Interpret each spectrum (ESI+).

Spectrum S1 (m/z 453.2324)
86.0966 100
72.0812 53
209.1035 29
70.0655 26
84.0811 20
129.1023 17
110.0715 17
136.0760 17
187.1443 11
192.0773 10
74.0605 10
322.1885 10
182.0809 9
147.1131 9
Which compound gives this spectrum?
By mass alone: 86.0966 C5H12N+, 84.0811 C5H10N+, 74.0605 C3H8NO+, 72.0812 C4H10N+, 70.0655 C4H8N+. Often a marker: 86.0966 (leucine or isoleucine immonium), 84.0811 (lysine or pipecolate immonium), 70.0655 (proline immonium); isomers are possible. RT 1.9 min.

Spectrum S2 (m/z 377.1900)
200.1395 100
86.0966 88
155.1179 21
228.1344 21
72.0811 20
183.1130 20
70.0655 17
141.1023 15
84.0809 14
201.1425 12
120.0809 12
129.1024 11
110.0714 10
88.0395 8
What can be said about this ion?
Candidate ion formulas, none certain: C20H29N2O3S+ 0.18. By mass alone: 120.0809 C8H10N+, 88.0395 C3H6NO2+, 86.0966 C5H12N+, 84.0809 C5H10N+, 72.0811 C4H10N+, 70.0655 C4H8N+. Often a marker: 86.0966 (leucine or isoleucine immonium), 70.0655 (proline immonium); isomers are possible. RT 1.7 min.

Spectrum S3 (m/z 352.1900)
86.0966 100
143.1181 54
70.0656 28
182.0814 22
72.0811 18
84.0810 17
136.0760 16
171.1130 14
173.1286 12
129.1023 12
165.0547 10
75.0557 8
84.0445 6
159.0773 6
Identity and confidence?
Tentatively Gly-Ile-Tyr, CCC(C)C(NC(=O)CN)C(=O)NC(Cc1ccc(O)cc1)C(=O)O or a related isomer (C17H25N3O5, [M+H]+). RT 1.8 min.
Fragment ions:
  182.0814 C9H12NO3+
  173.1286 C8H17N2O2+
  171.1130 C8H15N2O2+
  165.0547 C9H9O3+
  159.0773 C6H11N2O3+
  143.1181 C7H15N2O+
  136.0760 C8H10NO+
  129.1023 C6H13N2O+
  86.0966 C5H12N+
  84.0810 C5H10N+
  84.0445 C4H6NO+
  75.0557 C2H7N2O+
  72.0811 C4H10N+
  70.0656 C4H8N+
Chance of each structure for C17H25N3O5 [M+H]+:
  Gly-Leu-Tyr, CC(C)CC(NC(=O)CN)C(=O)NC(Cc1ccc(O)cc1)C(=O)O: 7%
  Gly-Ile-Tyr, CCC(C)C(NC(=O)CN)C(=O)NC(Cc1ccc(O)cc1)C(=O)O: 6%
  Ile-Gly-Tyr, CCC(C)C(N)C(=O)NCC(=O)NC(Cc1ccc(O)cc1)C(=O)O: 6%
  Leu-Gly-Tyr, CC(C)CC(N)C(=O)NCC(=O)NC(Cc1ccc(O)cc1)C(=O)O: 5%
  not listed: 76%

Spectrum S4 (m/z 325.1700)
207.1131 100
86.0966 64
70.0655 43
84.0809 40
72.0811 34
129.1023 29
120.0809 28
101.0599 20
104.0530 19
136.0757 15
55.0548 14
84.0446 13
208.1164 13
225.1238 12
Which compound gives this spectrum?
By mass alone: 120.0809 C8H10N+, 86.0966 C5H12N+, 84.0809 C5H10N+, 84.0446 C4H6NO+, 72.0811 C4H10N+, 70.0655 C4H8N+, 55.0548 C4H7+. Often a marker: 120.0809 (phenylalanine immonium), 86.0966 (leucine or isoleucine immonium), 84.0809 (lysine or pipecolate immonium); isomers are possible. RT 1.6 min.

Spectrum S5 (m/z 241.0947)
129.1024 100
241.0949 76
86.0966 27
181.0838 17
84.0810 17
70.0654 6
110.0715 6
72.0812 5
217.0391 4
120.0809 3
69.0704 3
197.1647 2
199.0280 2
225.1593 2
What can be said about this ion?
Best ion formula, uncertain: C12H14N2NaO2+. Another ion of the same compound would help confirm this. RT 1.7 min.

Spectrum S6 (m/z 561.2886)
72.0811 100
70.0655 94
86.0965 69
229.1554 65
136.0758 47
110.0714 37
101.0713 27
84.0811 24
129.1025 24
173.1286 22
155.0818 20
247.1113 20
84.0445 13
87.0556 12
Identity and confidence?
By mass alone: 101.0713 C4H9N2O+, 87.0556 C3H7N2O+, 86.0965 C5H12N+, 84.0811 C5H10N+, 84.0445 C4H6NO+, 72.0811 C4H10N+, 70.0655 C4H8N+. Often a marker: 86.0965 (leucine or isoleucine immonium), 84.0811 (lysine or pipecolate immonium), 70.0655 (proline immonium); isomers are possible. RT 1.8 min.

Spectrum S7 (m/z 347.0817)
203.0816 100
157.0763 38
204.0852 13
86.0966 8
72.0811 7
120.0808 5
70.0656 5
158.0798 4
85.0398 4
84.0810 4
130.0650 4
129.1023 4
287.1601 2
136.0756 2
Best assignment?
Candidate ion formulas, none certain: C15H15N4O4S+ 0.14. By mass alone: 120.0808 C8H10N+, 86.0966 C5H12N+, 72.0811 C4H10N+. RT 1.7 min.

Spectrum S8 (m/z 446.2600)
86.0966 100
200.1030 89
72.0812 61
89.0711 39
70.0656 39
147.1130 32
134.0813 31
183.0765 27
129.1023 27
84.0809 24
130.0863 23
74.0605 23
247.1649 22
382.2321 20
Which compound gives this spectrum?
Best ion formula, uncertain: C19H36N5O7+. A better scan would help confirm this. RT 1.7 min.
Fragment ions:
  247.1649 C11H23N2O4+
  200.1030 C8H14N3O3+
  183.0765 C8H11N2O3+
  147.1130 C6H15N2O2+
  134.0813 C5H12NO3+
  130.0863 C6H12NO2+
  129.1023 C6H13N2O+
  89.0711 C3H9N2O+
  86.0966 C5H12N+
  84.0809 C5H10N+
  74.0605 C3H8NO+
  72.0812 C4H10N+
  70.0656 C4H8N+

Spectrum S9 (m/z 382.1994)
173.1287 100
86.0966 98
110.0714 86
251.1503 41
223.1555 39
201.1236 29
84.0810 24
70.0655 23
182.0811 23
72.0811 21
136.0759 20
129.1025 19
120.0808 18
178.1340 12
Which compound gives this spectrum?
Tentatively Ile-Ser-Tyr, CCC(C)C(N)C(=O)NC(CO)C(=O)NC(Cc1ccc(O)cc1)C(=O)O or a related isomer (C18H27N3O6, [M+H]+). Class: Polypeptides. RT 1.8 min.
Fragment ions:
  251.1503 C11H23O6+
  223.1555 C10H23O5+
  201.1236 C9H17N2O3+
  182.0811 C9H12NO3+
  178.1340 C10H16N3+
  173.1287 C8H17N2O2+
  136.0759 C8H10NO+
  129.1025 C6H13N2O+
  120.0808 C8H10N+
  110.0714 C5H8N3+
  86.0966 C5H12N+
  84.0810 C5H10N+
  72.0811 C4H10N+
  70.0655 C4H8N+
Chance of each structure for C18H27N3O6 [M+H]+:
  Ile-Ser-Tyr, CCC(C)C(N)C(=O)NC(CO)C(=O)NC(Cc1ccc(O)cc1)C(=O)O: 14%
  Leu-Ser-Tyr, CC(C)CC(N)C(=O)NC(CO)C(=O)NC(Cc1ccc(O)cc1)C(=O)O: 4%
  not listed: 82%

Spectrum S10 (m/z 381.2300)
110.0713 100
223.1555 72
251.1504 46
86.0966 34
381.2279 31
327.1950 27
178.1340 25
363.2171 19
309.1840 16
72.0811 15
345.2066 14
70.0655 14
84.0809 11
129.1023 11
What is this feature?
Candidate ion formulas, none certain: C22H29N4O2+ 0.21. By mass alone: 86.0966 C5H12N+, 84.0809 C5H10N+, 72.0811 C4H10N+, 70.0655 C4H8N+. Often a marker: 86.0966 (leucine or isoleucine immonium); isomers are possible. RT 1.6 min.

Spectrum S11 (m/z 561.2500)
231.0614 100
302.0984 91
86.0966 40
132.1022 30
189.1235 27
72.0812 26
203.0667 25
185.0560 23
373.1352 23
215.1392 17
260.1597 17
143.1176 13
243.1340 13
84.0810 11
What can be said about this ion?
Likely formula C22H36N6O11 ([M+H]+, ion C22H37N6O11+). RT 1.7 min.
Fragment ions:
  373.1352 C14H21N4O8+
  302.0984 C11H16N3O7+
  260.1597 C11H22N3O4+
  215.1392 C10H19N2O3+
  189.1235 C8H17N2O3+
  143.1176 C7H15N2O+
  132.1022 C6H14NO2+
  86.0966 C5H12N+
  84.0810 C5H10N+
  72.0812 C4H10N+

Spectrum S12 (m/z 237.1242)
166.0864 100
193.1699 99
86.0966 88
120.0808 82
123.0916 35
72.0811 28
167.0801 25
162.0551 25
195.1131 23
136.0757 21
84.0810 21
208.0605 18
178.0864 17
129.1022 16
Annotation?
Tentatively Ala-phe, CC(N)C(=O)NC(Cc1ccccc1)C(=O)O or a related isomer (C12H16N2O3, [M+H]+). RT 1.6 min.
Fragment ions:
  195.1131 C10H15N2O2+ (C2H2O lost)
  178.0864 C10H12NO2+ (C2H5NO lost)
  166.0864 C9H12NO2+ (C3H5NO lost)
  162.0551 C9H8NO2+ (C3H9NO lost)
  136.0757 C8H10NO+
  129.1022 C6H13N2O+
  123.0916 C7H11N2+
  120.0808 C8H10N+
  86.0966 C5H12N+
  84.0810 C5H10N+
  72.0811 C4H10N+
Chance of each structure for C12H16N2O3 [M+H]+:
  Ala-phe, CC(N)C(=O)NC(Cc1ccccc1)C(=O)O: 39%
  beta-Ala-Phe, NCCC(=O)NC(Cc1ccccc1)C(=O)O: 4%
  not listed: 57%

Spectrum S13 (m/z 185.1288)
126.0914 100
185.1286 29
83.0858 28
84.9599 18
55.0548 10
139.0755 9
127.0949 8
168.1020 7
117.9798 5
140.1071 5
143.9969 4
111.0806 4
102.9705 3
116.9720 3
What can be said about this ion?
Likely formula C9H16N2O2 ([M+H]+, ion C9H17N2O2+). RT 1.7 min.
Fragment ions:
  185.1286 precursor
  168.1020 C9H14NO2+ (NH3 lost)
  140.1071 C8H14NO+ (CH3NO lost)
  139.0755 C8H11O2+ (CH6N2 lost)
  126.0914 C7H12NO+ (C2H5NO lost)
  83.0858 C6H11+
  55.0548 C4H7+

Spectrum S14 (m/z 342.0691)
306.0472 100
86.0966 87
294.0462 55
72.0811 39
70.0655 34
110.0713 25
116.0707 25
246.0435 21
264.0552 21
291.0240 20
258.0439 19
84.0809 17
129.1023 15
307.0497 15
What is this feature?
Mass differences fit 2 H2O to 306.0472. By mass alone: 116.0707 C5H10NO2+, 86.0966 C5H12N+, 84.0809 C5H10N+, 72.0811 C4H10N+, 70.0655 C4H8N+. Often a marker: 86.0966 (leucine or isoleucine immonium), 84.0809 (lysine or pipecolate immonium), 70.0655 (proline immonium); isomers are possible. RT 1.9 min.

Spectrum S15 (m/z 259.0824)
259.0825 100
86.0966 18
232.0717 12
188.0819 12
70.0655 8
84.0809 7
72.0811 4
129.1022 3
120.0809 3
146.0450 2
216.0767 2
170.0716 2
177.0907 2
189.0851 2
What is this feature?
Likely formula C12H10N4O3 ([M+H]+, ion C12H11N4O3+). RT 1.9 min.

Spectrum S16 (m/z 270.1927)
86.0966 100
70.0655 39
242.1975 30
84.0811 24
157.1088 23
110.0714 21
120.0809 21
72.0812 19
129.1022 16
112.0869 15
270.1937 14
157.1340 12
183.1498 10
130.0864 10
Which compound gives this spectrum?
Best ion formula, uncertain: C12H24N5O2+. Class: Carboxylic acids and derivatives. RT 1.8 min.
Fragment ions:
  270.1937 precursor
  242.1975 C11H24N5O+ (CO lost)
  183.1498 C10H19N2O+ (C2H5N3O lost)
  157.1340 C8H17N2O+
  157.1088 C6H13N4O+
  130.0864 C6H12NO2+
  129.1022 C6H13N2O+
  120.0809 C8H10N+
  112.0869 C5H10N3+
  110.0714 C5H8N3+
  86.0966 C5H12N+
  84.0811 C5H10N+
  72.0812 C4H10N+
  70.0655 C4H8N+

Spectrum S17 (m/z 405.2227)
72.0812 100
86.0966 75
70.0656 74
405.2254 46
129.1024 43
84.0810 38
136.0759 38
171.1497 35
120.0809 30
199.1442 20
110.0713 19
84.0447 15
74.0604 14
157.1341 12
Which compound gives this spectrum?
Candidate ion formulas, none certain: C18H33N2O8+ 0.25. By mass alone: 157.1341 C8H17N2O+, 120.0809 C8H10N+, 86.0966 C5H12N+, 84.0810 C5H10N+, 84.0447 C4H6NO+, 74.0604 C3H8NO+, 72.0812 C4H10N+, 70.0656 C4H8N+. Often a marker: 120.0809 (phenylalanine immonium), 86.0966 (leucine or isoleucine immonium), 84.0810 (lysine or pipecolate immonium); isomers are possible. RT 1.8 min.

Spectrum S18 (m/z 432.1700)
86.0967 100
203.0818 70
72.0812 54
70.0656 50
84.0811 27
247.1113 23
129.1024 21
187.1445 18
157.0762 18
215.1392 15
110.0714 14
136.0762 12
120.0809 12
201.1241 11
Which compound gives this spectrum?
By mass alone: 120.0809 C8H10N+, 86.0967 C5H12N+, 84.0811 C5H10N+, 72.0812 C4H10N+, 70.0656 C4H8N+. Often a marker: 86.0967 (leucine or isoleucine immonium), 84.0811 (lysine or pipecolate immonium), 70.0656 (proline immonium); isomers are possible. RT 1.7 min.

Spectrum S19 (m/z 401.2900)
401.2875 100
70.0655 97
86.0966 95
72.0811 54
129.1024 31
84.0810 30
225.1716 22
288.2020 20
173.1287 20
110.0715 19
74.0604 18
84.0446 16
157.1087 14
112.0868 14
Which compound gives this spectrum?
Tentatively Arg-Ile-Leu, CCC(C)C(NC(=O)C(N)CCCN=C(N)N)C(=O)NC(CC(C)C)C(=O)O or a related isomer (C18H36N6O4, [M+H]+). RT 1.8 min.
Fragment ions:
  401.2875 precursor
  288.2020 C12H26N5O3+
  225.1716 C11H21N4O+
  173.1287 C8H17N2O2+
  157.1087 C6H13N4O+
  129.1024 C6H13N2O+
  112.0868 C5H10N3+
  110.0715 C5H8N3+
  86.0966 C5H12N+
  84.0810 C5H10N+
  84.0446 C4H6NO+
  74.0604 C3H8NO+
  72.0811 C4H10N+
  70.0655 C4H8N+

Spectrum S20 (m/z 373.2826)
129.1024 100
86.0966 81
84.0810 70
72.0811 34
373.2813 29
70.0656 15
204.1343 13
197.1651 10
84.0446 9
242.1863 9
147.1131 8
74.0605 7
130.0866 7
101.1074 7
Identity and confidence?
Tentatively Lys-Ile-Leu, CCC(C)C(NC(=O)C(N)CCCCN)C(=O)NC(CC(C)C)C(=O)O or a related isomer (C18H36N4O4, [M+H]+). Class: Polypeptides. RT 1.7 min.
Fragment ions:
  373.2813 precursor
  242.1863 C12H24N3O2+
  204.1343 C8H18N3O3+
  197.1651 C11H21N2O+
  147.1131 C6H15N2O2+
  130.0866 C6H12NO2+
  129.1024 C6H13N2O+
  101.1074 C5H13N2+
  86.0966 C5H12N+
  84.0810 C5H10N+
  84.0446 C4H6NO+
  74.0605 C3H8NO+
  72.0811 C4H10N+
  70.0656 C4H8N+

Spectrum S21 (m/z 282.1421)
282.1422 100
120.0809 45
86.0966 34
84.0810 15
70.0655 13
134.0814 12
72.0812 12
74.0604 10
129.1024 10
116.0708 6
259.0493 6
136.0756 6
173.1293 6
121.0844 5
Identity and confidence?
Likely formula C11H21N3O4 ([M+Na]+, ion C11H21N3NaO4+). Another ion of the same compound would help confirm this. RT 1.7 min.
Fragment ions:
  282.1422 precursor
  173.1293 C8H17N2O2+
  136.0756 C8H10NO+
  134.0814 C5H12NO3+
  129.1024 C6H13N2O+
  120.0809 C8H10N+
  116.0708 C5H10NO2+
  86.0966 C5H12N+
  84.0810 C5H10N+
  74.0604 C3H8NO+
  72.0812 C4H10N+
  70.0655 C4H8N+

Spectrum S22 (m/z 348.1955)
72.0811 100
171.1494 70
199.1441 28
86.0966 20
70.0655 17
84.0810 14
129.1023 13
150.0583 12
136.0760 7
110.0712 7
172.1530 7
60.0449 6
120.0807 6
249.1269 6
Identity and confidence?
Tentatively Val-Val-Met, CSCCC(NC(=O)C(NC(=O)C(N)C(C)C)C(C)C)C(=O)O or a related isomer (C15H29N3O4S, [M+H]+). RT 1.6 min.
Fragment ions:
  249.1269 C10H21N2O3S+ (C5H9NO lost)
  199.1441 C10H19N2O2+
  171.1494 C9H19N2O+
  150.0583 C5H12NO2S+
  136.0760 C8H10NO+
  129.1023 C6H13N2O+
  120.0807 C8H10N+
  110.0712 C5H8N3+
  86.0966 C5H12N+
  84.0810 C5H10N+
  72.0811 C4H10N+
  70.0655 C4H8N+
  60.0449 C2H6NO+
Chance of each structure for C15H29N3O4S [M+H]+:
  Val-Val-Met, CSCCC(NC(=O)C(NC(=O)C(N)C(C)C)C(C)C)C(=O)O: 55%
  not listed: 45%

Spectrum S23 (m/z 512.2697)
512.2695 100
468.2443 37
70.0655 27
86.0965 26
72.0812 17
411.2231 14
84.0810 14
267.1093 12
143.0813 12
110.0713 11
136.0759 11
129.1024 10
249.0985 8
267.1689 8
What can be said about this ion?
Candidate ion formulas, none certain: C27H38N5O3S+ 0.11. By mass alone: 143.0813 C6H11N2O2+, 86.0965 C5H12N+, 84.0810 C5H10N+, 72.0812 C4H10N+, 70.0655 C4H8N+. Often a marker: 86.0965 (leucine or isoleucine immonium), 84.0810 (lysine or pipecolate immonium), 70.0655 (proline immonium); isomers are possible. RT 1.8 min.

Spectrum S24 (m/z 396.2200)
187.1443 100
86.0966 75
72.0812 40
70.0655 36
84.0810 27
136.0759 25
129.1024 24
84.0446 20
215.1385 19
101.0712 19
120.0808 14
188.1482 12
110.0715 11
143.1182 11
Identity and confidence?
By mass alone: 120.0808 C8H10N+, 101.0712 C4H9N2O+, 86.0966 C5H12N+, 84.0810 C5H10N+, 84.0446 C4H6NO+, 72.0812 C4H10N+, 70.0655 C4H8N+. Often a marker: 86.0966 (leucine or isoleucine immonium), 84.0810 (lysine or pipecolate immonium), 84.0446 (glutamate or glutamine fragment); isomers are possible. RT 1.7 min.

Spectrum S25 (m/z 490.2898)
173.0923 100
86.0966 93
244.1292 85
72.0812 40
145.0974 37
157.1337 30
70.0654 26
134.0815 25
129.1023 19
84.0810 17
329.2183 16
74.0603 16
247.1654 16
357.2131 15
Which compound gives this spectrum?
Best ion formula, uncertain: C21H40N5O8+. Another ion of the same compound would help confirm this. RT 1.8 min.
Fragment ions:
  357.2131 C16H29N4O5+
  329.2183 C15H29N4O4+
  247.1654 C11H23N2O4+
  244.1292 C10H18N3O4+
  173.0923 C7H13N2O3+
  157.1337 C8H17N2O+
  145.0974 C6H13N2O2+
  134.0815 C5H12NO3+
  129.1023 C6H13N2O+
  86.0966 C5H12N+
  84.0810 C5H10N+
  74.0603 C3H8NO+
  72.0812 C4H10N+
  70.0654 C4H8N+

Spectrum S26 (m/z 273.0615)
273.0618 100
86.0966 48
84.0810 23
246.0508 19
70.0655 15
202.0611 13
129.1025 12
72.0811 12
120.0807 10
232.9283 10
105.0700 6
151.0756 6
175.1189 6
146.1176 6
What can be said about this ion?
Likely formula C12H8N4O4 ([M+H]+, ion C12H9N4O4+). RT 1.9 min.

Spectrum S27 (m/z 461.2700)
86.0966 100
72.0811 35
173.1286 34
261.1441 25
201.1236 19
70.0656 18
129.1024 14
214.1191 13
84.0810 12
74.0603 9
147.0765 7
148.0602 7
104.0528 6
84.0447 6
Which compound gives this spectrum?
By mass alone: 86.0966 C5H12N+, 84.0810 C5H10N+, 84.0447 C4H6NO+, 74.0603 C3H8NO+, 72.0811 C4H10N+, 70.0656 C4H8N+. Often a marker: 86.0966 (leucine or isoleucine immonium), 70.0656 (proline immonium); isomers are possible. RT 1.9 min.

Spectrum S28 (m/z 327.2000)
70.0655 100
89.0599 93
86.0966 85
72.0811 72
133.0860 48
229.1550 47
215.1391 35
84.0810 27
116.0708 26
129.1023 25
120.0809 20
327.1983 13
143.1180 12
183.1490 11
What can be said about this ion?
By mass alone: 120.0809 C8H10N+, 116.0708 C5H10NO2+, 89.0599 C4H9O2+, 86.0966 C5H12N+, 84.0810 C5H10N+, 72.0811 C4H10N+, 70.0655 C4H8N+. Often a marker: 120.0809 (phenylalanine immonium), 89.0599 (polyethylene glycol unit), 86.0966 (leucine or isoleucine immonium); isomers are possible. RT 1.9 min.

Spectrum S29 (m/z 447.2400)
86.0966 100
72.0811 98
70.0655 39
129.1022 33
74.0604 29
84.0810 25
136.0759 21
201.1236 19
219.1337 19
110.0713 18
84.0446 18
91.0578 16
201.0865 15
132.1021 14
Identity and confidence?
By mass alone: 86.0966 C5H12N+, 84.0810 C5H10N+, 84.0446 C4H6NO+, 74.0604 C3H8NO+, 72.0811 C4H10N+, 70.0655 C4H8N+. Often a marker: 86.0966 (leucine or isoleucine immonium), 84.0810 (lysine or pipecolate immonium), 84.0446 (glutamate or glutamine fragment); isomers are possible. RT 1.7 min.

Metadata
Organism or sample type: Rattus norvegicus
Instrument: Q Exactive
Run details: material: feces
Data set: ONR RatStudy
Accession: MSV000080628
